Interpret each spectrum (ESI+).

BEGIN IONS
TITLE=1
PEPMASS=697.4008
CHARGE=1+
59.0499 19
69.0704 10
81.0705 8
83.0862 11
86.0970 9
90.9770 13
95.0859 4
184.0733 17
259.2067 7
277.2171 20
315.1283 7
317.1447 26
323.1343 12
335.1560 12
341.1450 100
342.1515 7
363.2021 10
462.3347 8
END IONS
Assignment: By mass alone: 86.0970 C5H12N+, 83.0862 C6H11+, 81.0705 C6H9+, 69.0704 C5H9+, 59.0499 C3H7O+. RT 3977 s.

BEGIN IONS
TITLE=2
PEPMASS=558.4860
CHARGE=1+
57.0343 6 C3H5O+
59.0500 71 C3H7O+
69.0705 4 C5H9+
81.0704 2
86.0969 6 C5H12N+
90.9771 5
95.0859 2
104.1074 2
117.0912 23 C6H13O2+
175.1327 3
558.4858 100 precursor
END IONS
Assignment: Probably Cer 34:2;O2, C34H65NO3, as [M+Na]+. This ion alone may not settle the call. Confidence 0.75. RT 3979 s.

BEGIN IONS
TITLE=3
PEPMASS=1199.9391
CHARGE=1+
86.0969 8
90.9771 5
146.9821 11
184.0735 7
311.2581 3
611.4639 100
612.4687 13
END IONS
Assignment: Tentative composition C74H128NaO10+. This ion alone may not settle the call. Some main peaks are unassigned, so the spectrum may be mixed. RT 3980 s.

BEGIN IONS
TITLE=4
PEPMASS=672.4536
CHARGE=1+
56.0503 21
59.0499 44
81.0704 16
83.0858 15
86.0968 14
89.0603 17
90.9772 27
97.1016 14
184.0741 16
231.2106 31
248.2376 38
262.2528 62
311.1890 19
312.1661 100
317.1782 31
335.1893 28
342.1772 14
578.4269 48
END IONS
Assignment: Candidate ion formulas, none certain: C32H66NO13+ 0.41. By mass alone: 97.1016 C7H13+, 89.0603 C4H9O2+, 86.0968 C5H12N+, 83.0858 C6H11+, 81.0704 C6H9+, 59.0499 C3H7O+, 56.0503 C3H6N+. Commonly read as 89.0603 (polyethylene glycol unit), though other structures fit. RT 3981 s.

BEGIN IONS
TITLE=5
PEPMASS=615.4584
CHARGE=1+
57.0342 9 C3H5O+
59.0499 100 C3H7O+
69.0706 15 C5H9+
71.0861 6 C5H11+
80.9483 6
81.0706 7 C6H9+
89.0602 24
90.9770 30
101.0601 8 C5H9O2+
117.0912 24 C6H13O2+
133.0866 6
244.1437 26 C14H21NaO2+•
364.7787 6
511.3759 6 C31H52NaO4+
512.3821 9
529.3857 9 C31H54NaO5+ (C5H10O lost)
585.4513 17 C35H62NaO5+ (CH2O lost)
615.4641 52 precursor
END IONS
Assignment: Tentative composition C36H64NaO6+. This spectrum alone may not be enough to confirm it. Confidence 0.59. RT 3983 s.

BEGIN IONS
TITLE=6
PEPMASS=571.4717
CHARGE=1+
57.0707 29 C4H9+
67.0549 62 C5H7+
69.0705 63 C5H9+
79.0548 40 C6H7+
81.0704 96 C6H9+
83.0860 50 C6H11+
93.0704 72 C7H9+
95.0860 100 C7H11+
97.1017 34 C7H13+
107.0858 45 C8H11+
109.1015 41 C8H13+
121.1014 84 C9H13+
123.1170 20 C9H15+
131.0856 19 C10H11+
135.1169 53 C10H15+
149.1326 25 C11H17+
177.1638 25 C13H21+
311.2579 88 C19H35O3+
END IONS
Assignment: Likely formula C37H64O5 ([M+H-H2O]+, ion C37H63O4+). Confidence 0.81. RT 3990 s.

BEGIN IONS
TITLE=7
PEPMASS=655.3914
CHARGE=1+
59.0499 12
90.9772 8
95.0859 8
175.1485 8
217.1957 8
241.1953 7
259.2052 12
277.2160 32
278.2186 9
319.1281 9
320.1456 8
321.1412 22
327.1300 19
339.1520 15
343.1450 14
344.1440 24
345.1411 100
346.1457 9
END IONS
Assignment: By mass alone: 95.0859 C7H11+, 59.0499 C3H7O+. RT 3994 s.

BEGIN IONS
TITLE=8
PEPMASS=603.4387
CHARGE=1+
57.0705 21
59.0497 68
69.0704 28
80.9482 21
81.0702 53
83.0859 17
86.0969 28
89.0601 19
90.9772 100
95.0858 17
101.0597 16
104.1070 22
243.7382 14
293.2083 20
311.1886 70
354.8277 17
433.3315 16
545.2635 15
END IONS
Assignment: By mass alone: 104.1070 C5H14NO+, 101.0597 C5H9O2+, 95.0858 C7H11+, 89.0601 C4H9O2+, 86.0969 C5H12N+, 83.0859 C6H11+, 81.0702 C6H9+, 69.0704 C5H9+, 59.0497 C3H7O+, 57.0705 C4H9+. Commonly read as 104.1070 (choline), 89.0601 (polyethylene glycol unit), 86.0969 (leucine or isoleucine immonium), though other structures fit. RT 3999 s.

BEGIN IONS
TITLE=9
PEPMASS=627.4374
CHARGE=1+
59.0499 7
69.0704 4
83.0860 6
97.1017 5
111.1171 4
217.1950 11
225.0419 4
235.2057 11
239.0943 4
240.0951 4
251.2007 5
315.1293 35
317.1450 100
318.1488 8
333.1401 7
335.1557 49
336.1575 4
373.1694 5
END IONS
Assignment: Composition C37H64KO5+; not identified further. This ion alone may not settle the call. Some main peaks are unassigned, so the spectrum may be mixed. RT 4001 s.

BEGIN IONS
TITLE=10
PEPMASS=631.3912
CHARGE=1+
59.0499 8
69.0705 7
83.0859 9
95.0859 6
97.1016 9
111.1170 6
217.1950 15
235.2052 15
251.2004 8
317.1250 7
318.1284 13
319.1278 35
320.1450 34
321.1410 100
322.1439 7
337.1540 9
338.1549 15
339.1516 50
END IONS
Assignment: By mass alone: 111.1170 C8H15+, 97.1016 C7H13+, 95.0859 C7H11+, 83.0859 C6H11+, 69.0705 C5H9+, 59.0499 C3H7O+. RT 4003 s.

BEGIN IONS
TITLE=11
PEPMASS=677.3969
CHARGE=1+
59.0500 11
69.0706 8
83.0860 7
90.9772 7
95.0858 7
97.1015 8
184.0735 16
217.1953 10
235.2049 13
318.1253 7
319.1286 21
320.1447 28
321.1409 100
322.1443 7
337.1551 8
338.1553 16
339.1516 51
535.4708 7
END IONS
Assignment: By mass alone: 97.1015 C7H13+, 95.0858 C7H11+, 83.0860 C6H11+, 69.0706 C5H9+, 59.0500 C3H7O+. RT 4005 s.

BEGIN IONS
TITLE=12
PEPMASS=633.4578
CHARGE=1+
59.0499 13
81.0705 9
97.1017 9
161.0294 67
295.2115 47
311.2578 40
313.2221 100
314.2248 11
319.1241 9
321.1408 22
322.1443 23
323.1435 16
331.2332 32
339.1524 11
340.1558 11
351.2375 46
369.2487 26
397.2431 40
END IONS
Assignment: By mass alone: 97.1017 C7H13+, 81.0705 C6H9+, 59.0499 C3H7O+. RT 4006 s.

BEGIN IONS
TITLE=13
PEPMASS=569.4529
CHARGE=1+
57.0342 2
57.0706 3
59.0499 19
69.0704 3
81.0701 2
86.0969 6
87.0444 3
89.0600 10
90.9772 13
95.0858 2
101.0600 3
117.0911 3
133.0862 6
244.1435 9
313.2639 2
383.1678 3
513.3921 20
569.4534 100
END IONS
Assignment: Mass differences fit C4H8 to 513.3921. By mass alone: 133.0862 C6H13O3+, 117.0911 C6H13O2+, 101.0600 C5H9O2+, 95.0858 C7H11+, 89.0600 C4H9O2+, 87.0444 C4H7O2+, 86.0969 C5H12N+, 81.0701 C6H9+, 69.0704 C5H9+, 59.0499 C3H7O+, 57.0706 C4H9+, 57.0342 C3H5O+. Commonly read as 133.0862 (polyethylene glycol unit), 89.0600 (polyethylene glycol unit), 86.0969 (leucine or isoleucine immonium), though other structures fit. RT 4010 s.

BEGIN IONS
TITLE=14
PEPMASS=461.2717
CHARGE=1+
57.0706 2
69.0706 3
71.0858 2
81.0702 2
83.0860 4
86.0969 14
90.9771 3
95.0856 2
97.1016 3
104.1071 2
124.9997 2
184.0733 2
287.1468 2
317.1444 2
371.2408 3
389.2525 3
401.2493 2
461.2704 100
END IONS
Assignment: By mass alone: 104.1071 C5H14NO+, 97.1016 C7H13+, 95.0856 C7H11+, 86.0969 C5H12N+, 83.0860 C6H11+, 81.0702 C6H9+, 71.0858 C5H11+, 69.0706 C5H9+, 57.0706 C4H9+. RT 4012 s.

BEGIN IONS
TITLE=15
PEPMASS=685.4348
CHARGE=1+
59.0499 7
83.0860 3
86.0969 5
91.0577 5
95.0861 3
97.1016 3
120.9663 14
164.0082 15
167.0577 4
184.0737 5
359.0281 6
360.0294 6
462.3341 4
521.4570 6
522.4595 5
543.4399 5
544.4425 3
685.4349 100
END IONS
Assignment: By mass alone: 97.1016 C7H13+, 95.0861 C7H11+, 86.0969 C5H12N+, 83.0860 C6H11+, 59.0499 C3H7O+. RT 4015 s.

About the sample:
Species: Bathymodiolus azoricus
MS platform: Q Exactive
Preparation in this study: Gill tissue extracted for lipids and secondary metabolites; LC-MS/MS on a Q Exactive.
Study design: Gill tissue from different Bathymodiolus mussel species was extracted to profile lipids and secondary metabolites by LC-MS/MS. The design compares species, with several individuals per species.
Material: gill tissue
Study: Bathymodiolus comp
Tags: metabolomics
